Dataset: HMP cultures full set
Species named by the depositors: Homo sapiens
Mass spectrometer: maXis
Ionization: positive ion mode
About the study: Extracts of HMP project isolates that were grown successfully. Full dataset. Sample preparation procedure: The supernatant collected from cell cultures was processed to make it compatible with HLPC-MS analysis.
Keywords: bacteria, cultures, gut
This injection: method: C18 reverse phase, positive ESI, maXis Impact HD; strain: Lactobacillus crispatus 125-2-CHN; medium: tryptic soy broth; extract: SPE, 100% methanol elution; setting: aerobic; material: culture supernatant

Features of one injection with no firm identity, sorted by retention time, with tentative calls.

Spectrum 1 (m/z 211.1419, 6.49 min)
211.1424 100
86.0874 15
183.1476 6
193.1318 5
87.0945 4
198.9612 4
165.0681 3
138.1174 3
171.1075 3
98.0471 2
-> Losses from the precursor: H2O to 193.1318, CO to 183.1476.

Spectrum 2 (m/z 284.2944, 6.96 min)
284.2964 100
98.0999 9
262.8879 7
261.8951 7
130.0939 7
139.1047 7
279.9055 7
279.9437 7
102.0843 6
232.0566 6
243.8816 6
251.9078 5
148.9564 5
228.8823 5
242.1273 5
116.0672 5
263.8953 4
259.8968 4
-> Tentative composition C18H38NO+.

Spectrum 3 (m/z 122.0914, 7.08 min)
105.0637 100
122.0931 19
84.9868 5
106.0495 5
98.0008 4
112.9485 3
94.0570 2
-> Tentative composition C3H12N3O2+. A better scan would help confirm this.

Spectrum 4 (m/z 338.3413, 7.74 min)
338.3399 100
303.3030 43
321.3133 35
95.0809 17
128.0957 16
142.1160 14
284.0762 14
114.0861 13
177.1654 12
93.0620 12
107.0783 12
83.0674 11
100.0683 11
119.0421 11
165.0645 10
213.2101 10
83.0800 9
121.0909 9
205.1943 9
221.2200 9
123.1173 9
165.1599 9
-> Composition C22H44NO+; not identified further.

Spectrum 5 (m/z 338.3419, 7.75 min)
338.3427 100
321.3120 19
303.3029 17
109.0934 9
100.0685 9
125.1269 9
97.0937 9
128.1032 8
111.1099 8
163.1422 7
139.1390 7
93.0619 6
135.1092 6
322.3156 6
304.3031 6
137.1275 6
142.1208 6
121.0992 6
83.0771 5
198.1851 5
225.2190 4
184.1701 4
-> Composition C22H44NO+; not identified further.

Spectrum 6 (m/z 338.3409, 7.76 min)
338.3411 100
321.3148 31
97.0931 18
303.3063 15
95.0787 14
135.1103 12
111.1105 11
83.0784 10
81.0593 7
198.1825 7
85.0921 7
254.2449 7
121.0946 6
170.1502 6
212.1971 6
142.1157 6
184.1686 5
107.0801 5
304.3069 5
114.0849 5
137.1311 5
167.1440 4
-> Composition C22H44NO+; not identified further.

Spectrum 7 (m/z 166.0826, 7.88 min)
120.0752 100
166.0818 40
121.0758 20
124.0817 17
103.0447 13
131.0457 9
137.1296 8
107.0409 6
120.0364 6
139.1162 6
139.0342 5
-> Tentative formulas, best first: C4H12N3O4+ (35% of fragment height).

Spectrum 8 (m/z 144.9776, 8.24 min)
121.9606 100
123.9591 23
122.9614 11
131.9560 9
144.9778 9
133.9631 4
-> Reads as inorganic or metal-containing ion. A better scan would help confirm this. Confidence 0.74.

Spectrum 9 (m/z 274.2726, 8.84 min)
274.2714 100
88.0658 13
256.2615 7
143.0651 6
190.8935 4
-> Tentative composition C16H36NO2+. A better scan would help confirm this.

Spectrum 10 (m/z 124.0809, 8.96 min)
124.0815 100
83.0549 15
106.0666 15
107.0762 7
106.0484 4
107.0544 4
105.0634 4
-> Losses from the precursor: NH3 to 107.0544.

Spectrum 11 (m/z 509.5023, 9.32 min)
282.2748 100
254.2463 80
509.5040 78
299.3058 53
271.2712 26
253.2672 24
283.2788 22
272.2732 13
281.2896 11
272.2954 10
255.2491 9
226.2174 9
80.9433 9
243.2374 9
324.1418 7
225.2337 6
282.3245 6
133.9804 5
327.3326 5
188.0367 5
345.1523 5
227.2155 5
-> Composition C32H65N2O2+; not identified further. A better scan would help confirm this.

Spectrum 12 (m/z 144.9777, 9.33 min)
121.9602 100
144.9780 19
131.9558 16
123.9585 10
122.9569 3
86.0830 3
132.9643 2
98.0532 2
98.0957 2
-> Reads as inorganic or metal-containing ion. Confidence 0.80.

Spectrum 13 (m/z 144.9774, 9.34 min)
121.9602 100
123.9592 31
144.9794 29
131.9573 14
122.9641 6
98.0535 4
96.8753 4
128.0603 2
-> Reads as inorganic or metal-containing ion. A better scan would help confirm this. Confidence 0.76.

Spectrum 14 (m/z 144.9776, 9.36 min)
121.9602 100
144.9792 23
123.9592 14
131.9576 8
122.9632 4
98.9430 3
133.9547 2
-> Reads as inorganic or metal-containing ion. A better scan would help confirm this. Confidence 0.73.

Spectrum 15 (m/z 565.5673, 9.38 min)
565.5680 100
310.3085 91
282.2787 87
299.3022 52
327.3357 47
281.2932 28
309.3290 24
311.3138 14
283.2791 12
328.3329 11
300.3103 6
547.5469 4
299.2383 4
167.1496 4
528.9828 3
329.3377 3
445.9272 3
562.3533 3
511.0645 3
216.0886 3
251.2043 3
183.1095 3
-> [M+H]+ of C36H72N2O2; probably N-[2-(hexadecanoylamino)ethyl]octadecanamide, CCCCCCCCCCCCCCCCCC(=O)NCCNC(=O)CCCCCCCCCCCCCCC or a near isomer. Confidence 0.72.
Possible structures for C36H72N2O2 [M+H]+ (probability): N-[2-(hexadecanoylamino)ethyl]octadecanamide, CCCCCCCCCCCCCCCCCC(=O)NCCNC(=O)CCCCCCCCCCCCCCC: 0.72; not listed: 0.28
Peak formulas, by exact mass: 281.2932 C18H37N2+; 282.2787 C18H36NO+; 310.3085 C20H40NO+; 327.3357 C20H43N2O+; 565.5680 C36H73N2O2+ precursor
